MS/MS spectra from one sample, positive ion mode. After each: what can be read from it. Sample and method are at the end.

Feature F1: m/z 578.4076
544.3668  6.12; 543.3668  13.01 C33H51O6+; 526.3566  6.92; 525.3561  13.70 C33H49O5+; 467.3131  6.27 C30H43O4+; 441.3374  14.03 C29H45O3+; 439.3197  13.16; 424.3300  30.32; 423.3249  100.00; 406.3176  12.12 C21H44NO6+; 405.3151  14.97; 393.3158  17.47; 205.1590  17.69 C14H21O+; 203.1800  6.10 C15H23+; 201.1639  13.68 C15H21+; 191.1790  6.48 C14H23+; 189.1639  23.35 C14H21+; 187.1483  22.39 C14H19+; 185.1320  12.00 C14H17+; 175.1479  6.55 C13H19+; 173.1326  13.28 C13H17+; 159.1164  13.88 C12H15+; 147.1165  6.60 C11H15+; 145.1012  7.69 C11H13+; 133.1013  7.86 C10H13+; 121.1012  6.98 C9H13+; 119.0856  7.28 C9H11+; 95.0857  13.05 C7H11+
Annotation: Likely formula C33H52O7 ([M+NH4]+, ion C33H56NO7+). Confidence 0.84. tR 4.2 min.

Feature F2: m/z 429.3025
411.2862  31.49; 389.2684  100.00 C24H37O4+; 371.2577  30.76 C24H35O3+; 353.2476  47.09 C24H33O2+; 347.2570  32.32 C22H35O3+; 335.2368  22.33 C24H31O+; 281.2253  16.19 C21H29+; 253.1952  16.37 C19H25+; 187.1481  16.42 C14H19+; 185.1326  15.54 C14H17+; 177.1275  16.13 C12H17O+; 173.1326  26.86 C13H17+; 171.1169  15.54 C13H15+; 161.1329  27.29 C12H17+; 159.1168  48.39 C12H15+; 157.1011  18.68 C12H13+; 147.1168  37.13 C11H15+; 145.1012  28.44 C11H13+; 135.1169  21.86 C10H15+; 133.1012  20.26 C10H13+; 121.1012  22.68 C9H13+; 119.0856  22.49 C9H11+; 109.1011  20.95 C8H13+; 107.0855  20.57 C8H11+; 105.0698  23.07 C8H9+; 95.0856  36.74 C7H11+; 93.0698  20.90 C7H9+; 81.0700  23.25 C6H9+
Annotation: Composition C27H41O4+; not identified further. This scan alone may not settle the call. Confidence 0.90. tR 4.2 min.

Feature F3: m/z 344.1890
344.1892  68.90 precursor; 310.6812  10.94; 308.1665  8.07 C17H26NO2S+; 280.1727  11.57 C16H26NOS+; 258.1505  8.14; 240.1954  26.90 C14H26NO2+; 240.1509  11.54; 239.1461  100.00 C14H23OS+; 232.9288  9.14; 223.1882  14.81; 223.1698  56.25 C14H23O2+; 222.1856  89.40 C14H24NO+; 155.1432  42.53 C10H19O+; 149.0124  10.85; 133.1005  8.43 C10H13+; 133.0863  10.36; 122.0271  8.24 C3H8NO2S+; 121.1016  8.72 C9H13+; 95.0855  30.47 C7H11+; 94.0322  10.13 C2H8NOS+; 89.0598  30.96; 88.0393  12.76 C3H6NO2+; 81.0700  37.21 C6H9+; 77.0059  10.96 C2H5OS+; 71.0859  24.87 C5H11+; 69.0703  9.88 C5H9+; 67.0548  9.48 C5H7+; 57.0703  9.72 C4H9+
Annotation: Likely formula C17H29NO4S ([M+H]+, ion C17H30NO4S+). Likely class: Carboxylic acids and derivatives. Confidence 0.75. tR 4.2 min.

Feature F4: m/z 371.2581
371.2586  69.82 precursor; 354.2515  35.11; 353.2478  100.00 C24H33O2+; 336.2402  18.60; 335.2368  57.76 C24H31O+; 317.2259  10.43 C24H29+; 277.1946  9.72 C21H25+; 229.1588  14.20 C16H21O+; 211.1480  16.75 C16H19+; 199.1482  9.15 C15H19+; 197.1319  9.70 C15H17+; 185.1325  10.36 C14H17+; 177.1275  14.06 C12H17O+; 171.1169  12.04 C13H15+; 159.1169  21.04 C12H15+; 157.1015  15.39 C12H13+; 147.1168  14.45 C11H15+; 145.1011  14.93 C11H13+; 135.1167  11.36 C10H15+; 133.1012  16.83 C10H13+; 125.0961  9.23 C8H13O+; 121.1011  11.00 C9H13+; 119.0857  13.37 C9H11+; 107.0855  15.62 C8H11+; 105.0700  10.13 C8H9+; 95.0855  14.95 C7H11+; 93.0701  9.69 C7H9+; 81.0701  11.17 C6H9+
Annotation: Likely formula C24H38O5 ([M+H-2H2O]+, ion C24H35O3+). Likely class: Steroids and steroid derivatives. Confidence 0.77. tR 4.2 min.
Structure candidates for C24H38O5 [M+H-2H2O]+, most likely first: CC(CCC(=O)O)C1CCC2C3C(=CC(O)C12C)C1(C)CCC(O)CC1CC3O: 12%; CC(CCC(=O)O)C1CCC2C3C(=O)C(O)C4CC(O)CCC4(C)C3CCC12C: 10%; CC(CCC(=O)O)C1CCC2C3C(O)C=C4CC(O)CCC4(C)C3C(O)CC12C: 3%; not listed: 75%

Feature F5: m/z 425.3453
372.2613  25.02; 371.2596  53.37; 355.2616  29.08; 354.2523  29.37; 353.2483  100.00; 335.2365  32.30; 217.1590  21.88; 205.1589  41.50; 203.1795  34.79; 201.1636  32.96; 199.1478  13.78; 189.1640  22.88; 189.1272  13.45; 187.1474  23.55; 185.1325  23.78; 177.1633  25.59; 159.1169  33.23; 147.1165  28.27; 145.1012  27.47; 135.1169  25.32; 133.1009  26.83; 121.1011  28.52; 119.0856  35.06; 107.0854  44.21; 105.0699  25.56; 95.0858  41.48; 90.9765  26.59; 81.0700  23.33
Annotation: Low-mass fragments fit 159.1169 C12H15+, 147.1165 C11H15+, 145.1012 C11H13+, 135.1169 C10H15+, 133.1009 C10H13+, 121.1011 C9H13+, 119.0856 C9H11+, 107.0854 C8H11+, 105.0699 C8H9+, 95.0858 C7H11+, 81.0700 C6H9+. tR 4.2 min.

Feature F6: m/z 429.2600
429.2603  76.56 precursor; 411.2899  4.63; 389.2684  100.00; 389.2203  5.97; 371.2596  27.86 C24H35O3+; 353.2482  54.59 C24H33O2+; 347.2587  12.50 C22H35O3+; 335.2355  22.27; 197.1318  4.31 C15H17+; 195.1365  5.81 C10H20NaO2+; 177.1273  6.40 C12H17O+; 175.1121  6.23 C12H15O+; 173.1326  5.81 C13H17+; 161.1319  8.17 C12H17+; 159.1169  19.81 C12H15+; 157.1014  12.89 C12H13+; 147.1166  17.14 C11H15+; 145.1015  13.67 C11H13+; 135.1172  6.65 C10H15+; 133.1015  7.76 C10H13+; 121.1012  14.00 C9H13+; 119.0857  6.80 C9H11+; 110.0713  4.88; 109.1014  11.26 C8H13+; 107.0857  5.52 C8H11+; 95.0855  13.32 C7H11+; 93.0699  4.51 C7H9+; 81.0701  12.06 C6H9+
Annotation: [M+Na]+ of C24H38O5; a weak lead is CC(CCC(=O)O)C1CCC2C3C(=O)C(O)C4CC(O)CCC4(C)C3CCC12C or something close to it. Likely class: Steroids and steroid derivatives. Confidence 0.57. tR 4.3 min.

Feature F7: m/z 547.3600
547.3643  100.00 precursor; 479.2326  6.04; 414.3076  7.73; 413.3039  30.79 C27H41O3+; 395.2940  24.83 C27H39O2+; 329.1726  5.91; 187.1487  5.21 C14H19+; 159.1168  9.83 C12H15+; 140.0683  51.51; 107.0856  6.23 C8H11+; 95.0851  7.14 C7H11+; 81.0700  6.96 C6H9+
Annotation: Tentative composition C32H51O7+. This scan alone may not settle the call. Confidence 0.73. tR 4.2 min.

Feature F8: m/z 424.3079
406.2667  5.86; 405.2638  13.73; 390.2720  30.66; 389.2687  100.00 C24H37O4+; 372.2617  9.09; 371.2585  23.90 C24H35O3+; 354.2511  12.60; 353.2477  39.70 C24H33O2+; 341.2477  5.52 C23H33O2+; 336.2397  7.33; 335.2366  21.55 C24H31O+; 195.1380  5.98 C12H19O2+; 189.1273  5.55 C13H17O+; 175.1116  5.72 C12H15O+; 163.1118  5.26 C11H15O+; 161.1324  5.38 C12H17+; 159.1169  8.65 C12H15+; 157.1015  5.90 C12H13+; 147.1169  7.71 C11H15+; 145.1013  7.24 C11H13+; 135.1168  6.29 C10H15+; 133.1012  6.04 C10H13+; 121.1011  5.77 C9H13+; 107.0856  5.92 C8H11+; 105.0699  5.10 C8H9+; 95.0856  9.69 C7H11+; 93.0699  5.62 C7H9+; 81.0700  7.20 C6H9+
Annotation: [M+NH4]+ of C24H38O5; probably CC(CCC(=O)O)C1CCC2C3C(=O)C(O)C4CC(O)CCC4(C)C3CCC12C or a near isomer. Likely class: Steroids and steroid derivatives. Confidence 0.73. tR 4.2 min.
Structure candidates for C24H38O5 [M+NH4]+, most likely first: CC(CCC(=O)O)C1CCC2C3C(=O)C(O)C4CC(O)CCC4(C)C3CCC12C: 14%; not listed: 86%

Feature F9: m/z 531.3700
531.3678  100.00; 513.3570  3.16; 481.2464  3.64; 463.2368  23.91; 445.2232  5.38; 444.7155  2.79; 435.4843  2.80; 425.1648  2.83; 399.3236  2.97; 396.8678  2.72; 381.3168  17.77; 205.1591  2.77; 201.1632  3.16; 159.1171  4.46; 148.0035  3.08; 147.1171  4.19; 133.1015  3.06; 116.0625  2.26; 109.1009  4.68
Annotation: Tentative composition C32H51O6+. This scan alone may not settle the call. tR 4.2 min.

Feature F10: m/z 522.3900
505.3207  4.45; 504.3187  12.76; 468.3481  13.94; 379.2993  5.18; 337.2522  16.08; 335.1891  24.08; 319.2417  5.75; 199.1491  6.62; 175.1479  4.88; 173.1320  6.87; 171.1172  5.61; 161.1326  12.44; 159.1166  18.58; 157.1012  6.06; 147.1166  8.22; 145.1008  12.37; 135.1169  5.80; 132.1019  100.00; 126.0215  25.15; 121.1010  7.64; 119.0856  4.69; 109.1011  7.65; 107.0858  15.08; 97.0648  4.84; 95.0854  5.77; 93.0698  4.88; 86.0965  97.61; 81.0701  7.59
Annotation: Low-mass fragments fit 173.1320 C13H17+, 171.1172 C13H15+, 161.1326 C12H17+, 159.1166 C12H15+, 157.1012 C12H13+, 147.1166 C11H15+, 145.1008 C11H13+, 135.1169 C10H15+, 121.1010 C9H13+, 109.1011 C8H13+, 107.0858 C8H11+, 95.0854 C7H11+, 86.0965 C5H12N+, 81.0701 C6H9+. Possible markers: 86.0965 (leucine or isoleucine immonium). Tentative formulas, best first: C29H52N3O5+ 0.19. tR 4.2 min.

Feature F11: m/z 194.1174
194.1175  100.00 precursor; 136.0471  4.51; 135.0440  49.58 C8H7O2+; 107.0489  1.95; 58.0656  16.76 C3H8N+
Annotation: Likely formula C11H16NO2 ([M]+, ion C11H16NO2+). Confidence 0.86. tR 4.1 min.
Structure candidates for C11H16NO2 [M]+, most likely first: (4-carboxyphenyl)methyl-trimethylazanium, C[N+](C)(C)Cc1ccc(C(=O)O)cc1: 56%; (3-carboxyphenyl)methyl-trimethylazanium, C[N+](C)(C)Cc1cccc(C(=O)O)c1: 6%; not listed: 38%

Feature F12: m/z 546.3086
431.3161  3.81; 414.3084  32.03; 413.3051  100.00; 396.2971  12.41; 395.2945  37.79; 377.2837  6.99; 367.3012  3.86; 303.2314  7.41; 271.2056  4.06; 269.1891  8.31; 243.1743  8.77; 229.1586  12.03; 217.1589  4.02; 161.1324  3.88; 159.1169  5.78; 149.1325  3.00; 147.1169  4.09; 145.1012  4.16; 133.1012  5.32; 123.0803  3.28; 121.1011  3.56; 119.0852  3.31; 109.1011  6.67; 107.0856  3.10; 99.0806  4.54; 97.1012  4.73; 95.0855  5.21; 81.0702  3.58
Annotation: Tentative composition C27H48NO8S+. tR 4.2 min.

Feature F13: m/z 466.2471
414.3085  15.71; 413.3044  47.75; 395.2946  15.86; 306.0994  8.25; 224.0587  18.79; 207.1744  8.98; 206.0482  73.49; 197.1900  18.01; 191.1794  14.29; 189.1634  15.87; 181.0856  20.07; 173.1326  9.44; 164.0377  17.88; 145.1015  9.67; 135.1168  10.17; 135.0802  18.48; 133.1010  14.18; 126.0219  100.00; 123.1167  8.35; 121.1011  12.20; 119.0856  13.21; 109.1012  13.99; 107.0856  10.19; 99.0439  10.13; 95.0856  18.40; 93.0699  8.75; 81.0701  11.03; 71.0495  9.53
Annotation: Low-mass fragments fit 173.1326 C13H17+, 145.1015 C11H13+, 135.1168 C10H15+, 133.1010 C10H13+, 123.1167 C9H15+, 121.1011 C9H13+, 119.0856 C9H11+, 109.1012 C8H13+, 107.0856 C8H11+, 95.0856 C7H11+, 93.0699 C7H9+, 81.0701 C6H9+, 71.0495 C4H7O+. tR 4.3 min.

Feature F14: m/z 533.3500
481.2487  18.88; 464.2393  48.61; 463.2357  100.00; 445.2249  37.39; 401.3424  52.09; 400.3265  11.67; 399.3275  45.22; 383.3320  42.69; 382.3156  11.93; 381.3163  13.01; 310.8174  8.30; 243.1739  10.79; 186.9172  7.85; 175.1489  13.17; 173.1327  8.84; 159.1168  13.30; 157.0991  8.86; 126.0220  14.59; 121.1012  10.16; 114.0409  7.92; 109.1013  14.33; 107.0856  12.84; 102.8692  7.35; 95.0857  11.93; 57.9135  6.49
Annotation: Low-mass fragments fit 173.1327 C13H17+, 159.1168 C12H15+, 121.1012 C9H13+, 109.1013 C8H13+, 107.0856 C8H11+, 95.0857 C7H11+. tR 4.3 min.

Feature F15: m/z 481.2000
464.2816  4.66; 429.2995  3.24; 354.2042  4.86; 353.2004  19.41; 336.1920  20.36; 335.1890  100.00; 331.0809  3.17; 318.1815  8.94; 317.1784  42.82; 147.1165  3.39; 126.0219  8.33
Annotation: Tentative formulas, best first: C23H33N2O7S+ 0.11. tR 4.2 min.

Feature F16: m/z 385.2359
385.2372  100.00 precursor; 367.2970  3.99; 367.2262  20.59 C24H31O3+; 232.9278  4.72; 216.1147  4.91 C14H16O2+•; 213.1673  3.87; 183.1169  3.39 C14H15+; 180.0607  2.92; 173.1321  3.99 C13H17+; 173.0961  4.50 C12H13O+; 107.0855  6.35 C8H11+; 97.0643  3.38 C6H9O+; 95.0854  5.83 C7H11+; 93.0699  3.33 C7H9+; 91.0544  2.90 C7H7+; 81.0700  2.95 C6H9+
Annotation: Likely formula C24H32O4 ([M+H]+, ion C24H33O4+). This scan alone may not settle the call. Confidence 0.72. tR 4.2 min.
Structure candidates for C24H32O4 [M+H]+, most likely first: CC(=O)C1(CC(=O)O)CCC2C3C=C(C)C4=CC(=O)CCC4(C)C3CCC21C: 19%; CC(=O)C12OC(C)OC1CC1C3C=C(C)C4=CC(=O)CCC4(C)C3CCC12C: 7%; CC(CCC(=O)O)C1CCC2C3C=CC4=CC(=O)CCC4(C)C3CC(=O)C12C: 7%; CC(=O)C1(CCC(=O)O)CCC2C3C=CC4=CC(=O)CCC4(C)C3CCC21C: 6%; CC(=O)C12OC(C)(C)OC1CC1C3C=CC4=CC(=O)CCC4(C)C3CCC12C: 5%; not listed: 56%

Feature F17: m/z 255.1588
255.1592  9.19 precursor; 250.9375  3.37; 232.9279  5.35; 196.1413  15.56; 195.1379  100.00 C12H19O2+; 193.1592  3.68; 191.1434  3.20; 167.1436  5.45 C11H19O+; 151.1481  9.63 C11H19+; 149.1326  8.33 C11H17+; 139.0753  9.50 C8H11O2+; 137.0961  5.14 C9H13O+; 135.0807  3.44; 125.0961  4.09 C8H13O+; 109.1013  13.33 C8H13+; 95.0855  4.67 C7H11+; 57.0704  8.07 C4H9+
Annotation: Likely formula C14H22O4 ([M+H]+, ion C14H23O4+). Confidence 0.90. tR 4.2 min.

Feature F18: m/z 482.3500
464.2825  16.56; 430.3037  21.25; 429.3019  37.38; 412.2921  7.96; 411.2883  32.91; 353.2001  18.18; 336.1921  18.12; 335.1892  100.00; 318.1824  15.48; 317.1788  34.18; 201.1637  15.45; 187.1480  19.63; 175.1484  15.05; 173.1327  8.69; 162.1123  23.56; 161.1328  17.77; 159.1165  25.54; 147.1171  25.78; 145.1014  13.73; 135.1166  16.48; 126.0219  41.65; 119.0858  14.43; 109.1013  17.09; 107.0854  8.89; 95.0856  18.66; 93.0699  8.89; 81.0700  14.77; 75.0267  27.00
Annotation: Low-mass fragments fit 173.1327 C13H17+, 161.1328 C12H17+, 159.1165 C12H15+, 147.1171 C11H15+, 145.1014 C11H13+, 135.1166 C10H15+, 119.0858 C9H11+, 109.1013 C8H13+, 107.0854 C8H11+, 95.0856 C7H11+, 93.0699 C7H9+, 81.0700 C6H9+. tR 4.2 min.

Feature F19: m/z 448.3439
445.2280  19.37; 414.3081  34.25; 413.3039  100.00 C27H41O3+; 396.2975  20.92; 395.2956  55.62 C27H39O2+; 389.2685  21.90 C24H37O4+; 353.2477  18.08 C24H33O2+; 303.2313  17.50 C20H31O2+; 229.1590  18.49 C16H21O+; 199.1490  9.60 C15H19+; 171.1174  8.03 C13H15+; 168.0325  8.48; 161.1327  19.21 C12H17+; 159.1167  20.73 C12H15+; 157.1005  10.06 C12H13+; 147.1168  8.72 C11H15+; 135.1163  10.96 C10H15+; 133.1010  23.90 C10H13+; 121.1016  22.80 C9H13+; 119.0854  10.78 C9H11+; 109.1012  17.46 C8H13+; 107.0855  18.73 C8H11+; 97.1011  8.64 C7H13+; 97.0649  8.36 C6H9O+; 95.0855  26.00 C7H11+; 93.0699  21.26 C7H9+; 81.0699  20.79 C6H9+; 60.0449  17.69
Annotation: [M+NH4]+ of C27H42O4; a weak lead is CC(CCCC(C)C1CCC2C3C(O)CC4=CC(=O)CCC4(C)C3CCC12C)C(=O)O or something close to it. Likely class: Steroids and steroid derivatives. Confidence 0.57. tR 4.3 min.
Structure candidates for C27H42O4 [M+NH4]+, most likely first: CC(CCCC(C)C1CCC2C3C(O)CC4=CC(=O)CCC4(C)C3CCC12C)C(=O)O: 27%; not listed: 73%

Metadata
Source: Mus musculus
Acquired on: Q Exactive
Preparation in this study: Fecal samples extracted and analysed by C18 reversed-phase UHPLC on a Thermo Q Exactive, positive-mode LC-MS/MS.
This injection: treatment: sleep disruption; latitude and longitude as deposited: 42.06 N, 87.67 W; medium: high-fat diet; strain: C57BL/6N; time: before sleep disruption; material: feces; method: C18 RP UHPLC, Q Exactive, positive mode
Study: ONR MouseStudy
Repository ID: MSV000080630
